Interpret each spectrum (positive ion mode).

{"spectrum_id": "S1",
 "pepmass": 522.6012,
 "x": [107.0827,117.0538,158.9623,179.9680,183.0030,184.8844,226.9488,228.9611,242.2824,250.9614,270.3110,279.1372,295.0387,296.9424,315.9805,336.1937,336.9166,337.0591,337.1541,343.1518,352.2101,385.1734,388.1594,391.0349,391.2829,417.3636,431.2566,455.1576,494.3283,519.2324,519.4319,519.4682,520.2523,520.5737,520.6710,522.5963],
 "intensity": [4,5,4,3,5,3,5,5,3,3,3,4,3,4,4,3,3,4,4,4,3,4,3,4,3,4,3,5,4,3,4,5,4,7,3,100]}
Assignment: Tentative composition C36H76N+. This scan alone may not settle the call. Observed at 11.5 min.

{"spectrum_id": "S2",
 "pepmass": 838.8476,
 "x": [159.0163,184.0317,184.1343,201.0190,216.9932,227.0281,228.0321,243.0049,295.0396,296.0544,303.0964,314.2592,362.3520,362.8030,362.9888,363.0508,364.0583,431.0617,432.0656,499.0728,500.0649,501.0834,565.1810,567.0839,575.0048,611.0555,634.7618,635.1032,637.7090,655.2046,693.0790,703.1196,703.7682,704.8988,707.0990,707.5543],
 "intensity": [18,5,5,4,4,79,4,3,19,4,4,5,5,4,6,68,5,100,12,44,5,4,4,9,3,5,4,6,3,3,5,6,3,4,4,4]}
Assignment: Likely salt cluster ion: C12H8O20F6Na11+. This scan alone may not settle the call. Observed at 11.8 min.

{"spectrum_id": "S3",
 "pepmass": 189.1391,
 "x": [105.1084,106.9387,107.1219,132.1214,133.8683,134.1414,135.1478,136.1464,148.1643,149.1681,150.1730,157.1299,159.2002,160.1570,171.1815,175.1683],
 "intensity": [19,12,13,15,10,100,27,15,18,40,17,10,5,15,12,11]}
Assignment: Tentative composition C12H17N2+. This scan alone may not settle the call. Some main peaks are unassigned, so the spectrum may be mixed. Observed at 11.7 min.

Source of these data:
Study organism: Scleractinia
Mass spectrometer: maXis
Preparation in this study: Scrapings from ARMS units extracted and analysed by LC-MS/MS on a Bruker maXis qTOF.
This injection: material: ARMS unit scrapings; setting: coral reef with pH gradient, Papua New Guinea; method: maXis qTOF LC-MS
Project: Papua New Guinea pH gradient ARMS
MassIVE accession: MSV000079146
